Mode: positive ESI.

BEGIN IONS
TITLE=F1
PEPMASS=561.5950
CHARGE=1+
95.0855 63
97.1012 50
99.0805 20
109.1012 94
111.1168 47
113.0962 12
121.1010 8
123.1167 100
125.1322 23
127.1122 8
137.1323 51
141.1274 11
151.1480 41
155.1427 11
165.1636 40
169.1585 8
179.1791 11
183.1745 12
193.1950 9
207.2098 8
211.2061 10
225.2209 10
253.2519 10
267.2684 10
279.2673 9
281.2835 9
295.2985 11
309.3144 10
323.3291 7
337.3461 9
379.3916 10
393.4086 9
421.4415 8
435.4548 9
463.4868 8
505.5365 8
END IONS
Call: Tentative composition C39H77O+. RT 68.5 min.
Assigned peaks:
  95.0855 C7H11+
  97.1012 C7H13+
  99.0805 C6H11O+
  109.1012 C8H13+
  111.1168 C8H15+
  113.0962 C7H13O+
  121.1010 C9H13+
  123.1167 C9H15+
  125.1322 C9H17+
  127.1122 C8H15O+
  137.1323 C10H17+
  141.1274 C9H17O+
  151.1480 C11H19+
  155.1427 C10H19O+
  165.1636 C12H21+
  169.1585 C11H21O+
  179.1791 C13H23+
  183.1745 C12H23O+
  193.1950 C14H25+
  207.2098 C15H27+
  211.2061 C14H27O+
  225.2209 C15H29O+
  253.2519 C17H33O+
  267.2684 C18H35O+
  279.2673 C19H35O+
  281.2835 C19H37O+
  295.2985 C20H39O+
  309.3144 C21H41O+
  323.3291 C22H43O+
  337.3461 C23H45O+
  379.3916 C26H51O+
  393.4086 C27H53O+
  421.4415 C29H57O+
  435.4548 C30H59O+
  463.4868 C32H63O+ loss of C7H14
  505.5365 C35H69O+ loss of C4H8
Possible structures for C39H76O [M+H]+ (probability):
  nonatriacont-30-en-2-one, CCCCCCCCC=CCCCCCCCCCCCCCCCCCCCCCCCCCCCC(C)=O, p=0.35
  other, p=0.65

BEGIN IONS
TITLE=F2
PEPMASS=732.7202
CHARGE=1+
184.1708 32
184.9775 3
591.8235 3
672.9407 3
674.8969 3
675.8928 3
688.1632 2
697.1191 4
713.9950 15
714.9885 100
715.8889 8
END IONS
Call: Tentative composition C48H94NO3+. Another ion of the same compound would help confirm this. RT 68.6 min.

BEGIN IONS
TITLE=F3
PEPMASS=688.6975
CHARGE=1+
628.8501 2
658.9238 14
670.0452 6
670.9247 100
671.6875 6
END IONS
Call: Reads as inorganic or metal-containing ion. RT 68.6 min.

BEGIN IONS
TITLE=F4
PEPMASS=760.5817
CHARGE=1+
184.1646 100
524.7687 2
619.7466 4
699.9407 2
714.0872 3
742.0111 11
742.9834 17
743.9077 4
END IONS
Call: Tentative composition C42H83NO8P+. Much of the strong signal is not assigned to this ion. RT 68.7 min.

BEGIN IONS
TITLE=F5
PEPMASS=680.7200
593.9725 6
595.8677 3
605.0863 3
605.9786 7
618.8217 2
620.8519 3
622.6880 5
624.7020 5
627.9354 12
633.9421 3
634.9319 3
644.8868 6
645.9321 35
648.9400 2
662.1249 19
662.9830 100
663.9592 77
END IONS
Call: Reads as inorganic or metal-containing ion. RT 68.7 min.

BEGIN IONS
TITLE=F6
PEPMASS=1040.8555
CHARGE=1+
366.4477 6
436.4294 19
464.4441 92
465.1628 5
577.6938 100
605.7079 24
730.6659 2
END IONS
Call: Tentative composition C68H114NO6+. A better scan would help confirm this. RT 68.8 min.

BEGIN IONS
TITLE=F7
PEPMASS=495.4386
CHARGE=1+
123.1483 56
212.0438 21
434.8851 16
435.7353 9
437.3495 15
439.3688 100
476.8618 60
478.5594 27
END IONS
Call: Composition C31H59O4+; not identified further. A better scan would help confirm this. RT 68.8 min.

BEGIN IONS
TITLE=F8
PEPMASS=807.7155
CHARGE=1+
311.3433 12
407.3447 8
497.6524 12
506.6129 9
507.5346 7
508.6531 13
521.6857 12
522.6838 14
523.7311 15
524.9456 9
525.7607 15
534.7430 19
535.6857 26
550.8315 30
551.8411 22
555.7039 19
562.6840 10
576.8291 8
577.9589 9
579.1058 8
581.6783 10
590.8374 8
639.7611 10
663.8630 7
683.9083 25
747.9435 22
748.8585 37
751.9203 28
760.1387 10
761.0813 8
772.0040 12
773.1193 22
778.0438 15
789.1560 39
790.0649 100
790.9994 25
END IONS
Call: Tentative composition C49H95N2O6+. Another ion of the same compound would help confirm this. RT 68.8 min.

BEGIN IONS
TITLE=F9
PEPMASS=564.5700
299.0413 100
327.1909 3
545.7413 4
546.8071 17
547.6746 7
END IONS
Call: Tentative composition C37H74NO2+. A better scan would help confirm this. RT 68.8 min.

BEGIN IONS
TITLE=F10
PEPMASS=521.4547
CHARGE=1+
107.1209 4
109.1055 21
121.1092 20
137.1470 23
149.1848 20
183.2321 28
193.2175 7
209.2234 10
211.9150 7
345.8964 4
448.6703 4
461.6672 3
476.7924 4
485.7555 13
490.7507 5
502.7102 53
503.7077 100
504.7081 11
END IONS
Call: Composition C33H61O4+; not identified further. A better scan would help confirm this. RT 68.8 min.

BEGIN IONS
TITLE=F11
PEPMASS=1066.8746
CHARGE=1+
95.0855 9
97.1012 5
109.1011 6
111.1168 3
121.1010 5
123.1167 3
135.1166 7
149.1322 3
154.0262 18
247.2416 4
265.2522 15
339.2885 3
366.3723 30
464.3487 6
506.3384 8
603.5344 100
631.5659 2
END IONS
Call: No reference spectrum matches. No confident formula. Small ions: 135.1166 C10H15+, 121.1010 C9H13+, 109.1011 C8H13+, 95.0855 C7H11+. RT 68.9 min.

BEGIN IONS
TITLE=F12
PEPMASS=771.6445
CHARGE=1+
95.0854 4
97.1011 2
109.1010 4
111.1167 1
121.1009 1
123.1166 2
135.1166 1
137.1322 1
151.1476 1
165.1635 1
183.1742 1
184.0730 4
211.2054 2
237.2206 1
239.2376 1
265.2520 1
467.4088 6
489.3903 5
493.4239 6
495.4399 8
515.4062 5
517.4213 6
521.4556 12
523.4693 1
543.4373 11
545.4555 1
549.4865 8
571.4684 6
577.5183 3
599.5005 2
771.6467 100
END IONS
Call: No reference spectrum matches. No confident formula. Small ions: 151.1476 C11H19+, 137.1322 C10H17+, 135.1166 C10H15+, 123.1166 C9H15+, 121.1009 C9H13+, 111.1167 C8H15+, 109.1010 C8H13+, 97.1011 C7H13+, 95.0854 C7H11+. RT 68.9 min.

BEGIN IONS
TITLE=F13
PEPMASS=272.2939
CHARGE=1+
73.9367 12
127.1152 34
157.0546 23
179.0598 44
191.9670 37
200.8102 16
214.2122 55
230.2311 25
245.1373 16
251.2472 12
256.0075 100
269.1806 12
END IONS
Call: Tentative composition C17H38NO+. A better scan would help confirm this. Much of the strong signal is not assigned to this ion. RT 68.9 min.

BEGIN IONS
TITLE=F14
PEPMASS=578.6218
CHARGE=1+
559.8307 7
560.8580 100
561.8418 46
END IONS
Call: Composition C39H80NO+; not identified further. A better scan would help confirm this. RT 69.0 min.

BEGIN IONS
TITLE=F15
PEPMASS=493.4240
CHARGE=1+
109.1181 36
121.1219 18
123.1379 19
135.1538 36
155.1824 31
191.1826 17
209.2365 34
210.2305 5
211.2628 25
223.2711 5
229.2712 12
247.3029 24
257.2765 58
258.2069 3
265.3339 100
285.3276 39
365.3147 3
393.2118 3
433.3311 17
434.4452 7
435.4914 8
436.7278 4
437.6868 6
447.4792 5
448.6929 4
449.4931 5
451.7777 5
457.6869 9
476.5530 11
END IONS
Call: Composition C31H57O4+; not identified further. A better scan would help confirm this. Much of the strong signal is not assigned to this ion. RT 69.0 min.

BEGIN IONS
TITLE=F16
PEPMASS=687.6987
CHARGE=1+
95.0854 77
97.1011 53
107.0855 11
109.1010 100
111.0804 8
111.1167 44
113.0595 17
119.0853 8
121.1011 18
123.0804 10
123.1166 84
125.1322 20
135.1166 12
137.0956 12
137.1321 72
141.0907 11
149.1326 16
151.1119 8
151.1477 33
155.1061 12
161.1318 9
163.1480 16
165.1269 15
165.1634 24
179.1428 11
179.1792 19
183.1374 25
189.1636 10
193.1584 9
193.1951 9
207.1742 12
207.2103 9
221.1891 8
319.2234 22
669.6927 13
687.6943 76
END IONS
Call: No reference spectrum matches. Formula candidates: C47H91O2+ (score 0.82, explains 96%). Assuming C47H91O2+: peaks explained: 669.6927 C47H89O+, 221.1891 C15H25O+, 207.2103 C15H27+, 207.1742 C14H23O+, 193.1951 C14H25+, 193.1584 C13H21O+, 189.1636 C14H21+, 183.1374 C11H19O2+, 179.1792 C13H23+, 179.1428 C12H19O+, 165.1634 C12H21+, 165.1269 C11H17O+, 163.1480 C12H19+, 161.1318 C12H17+, 155.1061 C9H15O2+, 151.1477 C11H19+, 151.1119 C10H15O+, 149.1326 C11H17+, 141.0907 C8H13O2+, 137.1321 C10H17+, 137.0956 C9H13O+, 135.1166 C10H15+, 125.1322 C9H17+, 123.1166 C9H15+, 123.0804 C8H11O+, 121.1011 C9H13+, 119.0853 C9H11+, 113.0595 C6H9O2+, 111.1167 C8H15+, 111.0804 C7H11O+, 109.1010 C8H13+, 107.0855 C8H11+, 97.1011 C7H13+, 95.0854 C7H11+. RT 69.0 min.

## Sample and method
Organism or sample type: Homo sapiens
Acquired on: LTQ Orbitrap Velos
Time: 0 h
Treatment: icMERS-CoV infection
Material: primary human airway epithelial cells
Method: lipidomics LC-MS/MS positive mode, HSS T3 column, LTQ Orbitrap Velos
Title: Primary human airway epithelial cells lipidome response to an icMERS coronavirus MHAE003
